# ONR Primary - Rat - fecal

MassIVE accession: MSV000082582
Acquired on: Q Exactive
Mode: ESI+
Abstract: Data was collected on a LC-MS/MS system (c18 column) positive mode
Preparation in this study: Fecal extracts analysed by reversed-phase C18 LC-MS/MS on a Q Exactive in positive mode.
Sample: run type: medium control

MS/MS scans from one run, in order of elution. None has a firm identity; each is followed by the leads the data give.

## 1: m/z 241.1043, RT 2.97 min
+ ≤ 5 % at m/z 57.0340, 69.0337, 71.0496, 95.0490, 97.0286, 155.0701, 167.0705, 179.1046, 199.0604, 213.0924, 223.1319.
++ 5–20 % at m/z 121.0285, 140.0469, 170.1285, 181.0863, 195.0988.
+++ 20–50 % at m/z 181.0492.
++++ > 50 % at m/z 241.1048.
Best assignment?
Ion formula probably C10H18NaO5+. Another ion of the same compound would help confirm this.
Peak formulas, by exact mass: m/z 57.0340 C3H5O+; m/z 69.0337 C4H5O+; m/z 71.0496 C4H7O+; m/z 95.0490 C6H7O+; m/z 97.0286 C5H5O2+; m/z 121.0285 C7H5O2+; m/z 140.0469 C7H8O3+•; m/z 155.0701 C8H11O3+; m/z 167.0705 C9H11O3+; m/z 179.1046 C9H16NaO2+; m/z 181.0863 C10H13O3+; m/z 195.0988 C9H16NaO3+; m/z 241.1048 C10H18NaO5+ precursor

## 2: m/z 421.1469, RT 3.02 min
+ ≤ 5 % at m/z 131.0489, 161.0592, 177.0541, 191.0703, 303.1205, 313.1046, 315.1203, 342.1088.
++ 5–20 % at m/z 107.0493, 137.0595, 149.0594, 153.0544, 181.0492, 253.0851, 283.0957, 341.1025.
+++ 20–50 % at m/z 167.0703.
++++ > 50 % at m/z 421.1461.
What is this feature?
Ion formula probably C19H26NaO9+. Another ion of the same compound would help confirm this.
Peak formulas, by exact mass: m/z 107.0493 C7H7O+; m/z 131.0489 C9H7O+; m/z 137.0595 C8H9O2+; m/z 149.0594 C9H9O2+; m/z 153.0544 C8H9O3+; m/z 161.0592 C10H9O2+; m/z 167.0703 C9H11O3+; m/z 177.0541 C10H9O3+; m/z 181.0492 C9H9O4+; m/z 191.0703 C11H11O3+; m/z 253.0851 C16H13O3+; m/z 283.0957 C17H15O4+; m/z 303.1205 C15H20NaO5+; m/z 313.1046 C16H18NaO5+; m/z 315.1203 C16H20NaO5+; m/z 421.1461 C19H26NaO9+ precursor

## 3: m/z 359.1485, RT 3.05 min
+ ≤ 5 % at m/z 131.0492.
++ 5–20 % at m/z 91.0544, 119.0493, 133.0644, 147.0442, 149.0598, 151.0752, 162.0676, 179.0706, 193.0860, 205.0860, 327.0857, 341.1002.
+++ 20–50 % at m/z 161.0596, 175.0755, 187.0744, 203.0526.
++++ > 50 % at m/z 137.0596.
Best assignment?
Tentatively COc1cc(C(O)C(CO)Oc2ccc(C=CCO)cc2OC)ccc1O (C20H24O7, [M+H-H2O]+).
Structure candidates for C20H24O7 [M+H-H2O]+, most likely first: COc1cc(C(O)C(CO)Oc2ccc(C=CCO)cc2OC)ccc1O 57%; something else 43%
Peak formulas, by exact mass: m/z 91.0544 C7H7+; m/z 119.0493 C8H7O+; m/z 131.0492 C9H7O+; m/z 133.0644 C9H9O+; m/z 137.0596 C8H9O2+; m/z 147.0442 C9H7O2+; m/z 149.0598 C9H9O2+; m/z 151.0752 C9H11O2+; m/z 161.0596 C10H9O2+; m/z 175.0755 C11H11O2+; m/z 179.0706 C10H11O3+; m/z 187.0744 C12H11O2+; m/z 193.0860 C11H13O3+; m/z 205.0860 C12H13O3+

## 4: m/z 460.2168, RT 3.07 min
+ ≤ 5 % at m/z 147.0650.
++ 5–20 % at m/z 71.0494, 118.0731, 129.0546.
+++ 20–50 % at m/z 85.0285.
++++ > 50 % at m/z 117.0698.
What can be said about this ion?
Tentatively CC1OC(OCC2OC(OCC=Cc3ccccc3)C(O)C(O)C2O)C(O)C(O)C1O or a related isomer (C21H30O10, [M+NH4]+). Likely class: Fatty Acyls.
Structure candidates for C21H30O10 [M+NH4]+, most likely first: CC1OC(OCC2OC(OCC=Cc3ccccc3)C(O)C(O)C2O)C(O)C(O)C1O 33%; something else 67%
Peak formulas, by exact mass: m/z 71.0494 C4H7O+; m/z 85.0285 C4H5O2+; m/z 117.0698 C9H9+; m/z 129.0546 C6H9O3+

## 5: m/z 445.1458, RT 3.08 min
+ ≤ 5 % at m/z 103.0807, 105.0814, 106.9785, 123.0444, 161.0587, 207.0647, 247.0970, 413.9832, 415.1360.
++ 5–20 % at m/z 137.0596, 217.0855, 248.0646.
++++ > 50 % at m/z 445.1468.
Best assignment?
Ion formula probably C21H26NaO9+.
Peak formulas, by exact mass: m/z 123.0444 C7H7O2+; m/z 137.0596 C8H9O2+; m/z 161.0587 C10H9O2+; m/z 207.0647 C11H11O4+; m/z 217.0855 C13H13O3+; m/z 247.0970 C14H15O4+; m/z 248.0646 C11H13NaO5+•; m/z 415.1360 C20H24NaO8+; m/z 445.1468 C21H26NaO9+ precursor

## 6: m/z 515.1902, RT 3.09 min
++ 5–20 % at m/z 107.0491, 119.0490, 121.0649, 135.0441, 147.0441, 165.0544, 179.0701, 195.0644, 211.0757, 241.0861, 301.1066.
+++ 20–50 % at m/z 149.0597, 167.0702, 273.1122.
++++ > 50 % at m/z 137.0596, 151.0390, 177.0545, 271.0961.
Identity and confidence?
Ion C27H31O10+, likely [M+H]+ of C27H30O10; structure open.
Structure candidates for C27H30O10 [M+H]+, most likely first: COc1cc(C(CO)C(=O)c2ccc(OC(CO)C(O)c3ccc(O)c(OC)c3)c(OC)c2)ccc1O 34%; something else 66%
Peak formulas, by exact mass: m/z 107.0491 C7H7O+; m/z 119.0490 C8H7O+; m/z 121.0649 C8H9O+; m/z 135.0441 C8H7O2+; m/z 137.0596 C8H9O2+; m/z 147.0441 C9H7O2+; m/z 149.0597 C9H9O2+; m/z 151.0390 C8H7O3+; m/z 165.0544 C9H9O3+; m/z 167.0702 C9H11O3+; m/z 177.0545 C10H9O3+; m/z 179.0701 C10H11O3+; m/z 195.0644 C10H11O4+; m/z 211.0757 C14H11O2+; m/z 241.0861 C15H13O3+; m/z 271.0961 C16H15O4+; m/z 273.1122 C16H17O4+; m/z 301.1066 C17H17O5+

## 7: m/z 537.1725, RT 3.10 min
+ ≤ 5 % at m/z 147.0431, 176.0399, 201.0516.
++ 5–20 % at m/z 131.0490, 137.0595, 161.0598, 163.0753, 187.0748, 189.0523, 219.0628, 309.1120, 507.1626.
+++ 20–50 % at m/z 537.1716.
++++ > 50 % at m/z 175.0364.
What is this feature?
Ion C27H30NaO10+, likely [M+Na]+ of C27H30O10; structure open.
Structure candidates for C27H30O10 [M+Na]+, most likely first: COc1cc(C(CO)C(=O)c2ccc(OC(CO)C(O)c3ccc(O)c(OC)c3)c(OC)c2)ccc1O 42%; something else 58%
Peak formulas, by exact mass: m/z 131.0490 C9H7O+; m/z 137.0595 C8H9O2+; m/z 147.0431 C9H7O2+; m/z 161.0598 C10H9O2+; m/z 163.0753 C10H11O2+; m/z 175.0364 C8H8NaO3+; m/z 187.0748 C12H11O2+; m/z 189.0523 C9H10NaO3+; m/z 201.0516 C10H10NaO3+; m/z 219.0628 C10H12NaO4+; m/z 309.1120 C19H17O4+; m/z 507.1626 C26H28NaO9+; m/z 537.1716 C27H30NaO10+ precursor

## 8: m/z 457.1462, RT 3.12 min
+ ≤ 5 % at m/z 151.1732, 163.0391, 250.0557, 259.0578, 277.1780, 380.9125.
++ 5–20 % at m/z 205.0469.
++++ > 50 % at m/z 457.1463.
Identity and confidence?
Ion formula probably C22H26NaO9+.
Peak formulas, by exact mass: m/z 163.0391 C9H7O3+; m/z 205.0469 C9H10NaO4+; m/z 259.0578 C12H12NaO5+; m/z 457.1463 C22H26NaO9+ precursor

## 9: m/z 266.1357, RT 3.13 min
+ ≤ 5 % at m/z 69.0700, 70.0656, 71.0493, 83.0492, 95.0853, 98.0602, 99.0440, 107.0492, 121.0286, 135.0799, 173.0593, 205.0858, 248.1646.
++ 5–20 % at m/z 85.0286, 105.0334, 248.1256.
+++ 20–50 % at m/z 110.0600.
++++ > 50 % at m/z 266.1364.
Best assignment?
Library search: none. Ranked ion formulas (unconfirmed): C12H21NNaO4+ (88% of fragment height). Neutral losses: H2O to 248.1256. Low-mass fragments fit 110.0600 C6H8NO+, 99.0440 C5H7O2+, 98.0602 C5H8NO+, 95.0853 C7H11+, 85.0286 C4H5O2+, 83.0492 C5H7O+, 71.0493 C4H7O+, 70.0656 C4H8N+, 69.0700 C5H9+.

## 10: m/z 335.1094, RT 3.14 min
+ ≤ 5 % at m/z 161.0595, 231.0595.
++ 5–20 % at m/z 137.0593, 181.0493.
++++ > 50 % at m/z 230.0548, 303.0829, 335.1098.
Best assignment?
Ion formula probably C15H20NaO7+.
Peak formulas, by exact mass: m/z 137.0593 C8H9O2+; m/z 181.0493 C9H9O4+; m/z 230.0548 C11H11NaO4+•; m/z 303.0829 C14H16NaO6+; m/z 335.1098 C15H20NaO7+ precursor

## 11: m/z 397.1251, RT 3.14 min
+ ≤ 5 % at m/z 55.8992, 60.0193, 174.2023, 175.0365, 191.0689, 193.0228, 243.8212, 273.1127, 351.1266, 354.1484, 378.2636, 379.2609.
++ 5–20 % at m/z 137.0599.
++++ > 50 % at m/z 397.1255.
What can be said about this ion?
Ion C20H22NaO7+, likely [M+Na]+ of C20H22O7; structure open.

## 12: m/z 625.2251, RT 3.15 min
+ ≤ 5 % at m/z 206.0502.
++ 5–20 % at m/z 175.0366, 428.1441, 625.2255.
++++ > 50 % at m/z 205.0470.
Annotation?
Ion C31H38NaO12+, likely [M+Na]+ of C31H38O12; structure open. This scan alone may not settle the call.
Peak formulas, by exact mass: m/z 175.0366 C8H8NaO3+; m/z 205.0470 C9H10NaO4+; m/z 625.2255 C31H38NaO12+ precursor

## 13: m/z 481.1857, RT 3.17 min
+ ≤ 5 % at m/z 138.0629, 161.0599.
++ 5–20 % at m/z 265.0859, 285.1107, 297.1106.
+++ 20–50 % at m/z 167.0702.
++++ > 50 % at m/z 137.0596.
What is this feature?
Ion formula probably C27H29O8+.
Peak formulas, by exact mass: m/z 137.0596 C8H9O2+; m/z 161.0599 C10H9O2+; m/z 167.0702 C9H11O3+; m/z 265.0859 C17H13O3+

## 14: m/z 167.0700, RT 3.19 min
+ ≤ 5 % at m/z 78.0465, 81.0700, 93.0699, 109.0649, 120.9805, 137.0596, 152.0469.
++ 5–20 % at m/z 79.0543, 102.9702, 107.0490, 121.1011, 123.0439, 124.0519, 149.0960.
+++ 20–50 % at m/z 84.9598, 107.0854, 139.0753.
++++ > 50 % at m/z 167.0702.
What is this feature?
Ion C9H11O3+, likely [M+H]+ of C9H10O3; structure open.
Peak formulas, by exact mass: m/z 79.0543 C6H7+; m/z 81.0700 C6H9+; m/z 93.0699 C7H9+; m/z 107.0490 C7H7O+; m/z 109.0649 C7H9O+; m/z 123.0439 C7H7O2+; m/z 124.0519 C7H8O2+•; m/z 137.0596 C8H9O2+; m/z 139.0753 C8H11O2+; m/z 167.0702 C9H11O3+ precursor

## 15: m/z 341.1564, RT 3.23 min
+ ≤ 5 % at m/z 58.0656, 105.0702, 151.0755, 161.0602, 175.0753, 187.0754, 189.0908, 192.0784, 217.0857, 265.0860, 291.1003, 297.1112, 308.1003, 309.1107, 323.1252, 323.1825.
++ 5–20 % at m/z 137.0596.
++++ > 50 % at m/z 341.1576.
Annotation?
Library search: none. No formula scored well. Low-mass fragments fit 151.0755 C9H11O2+, 105.0702 C8H9+, 58.0656 C3H8N+.
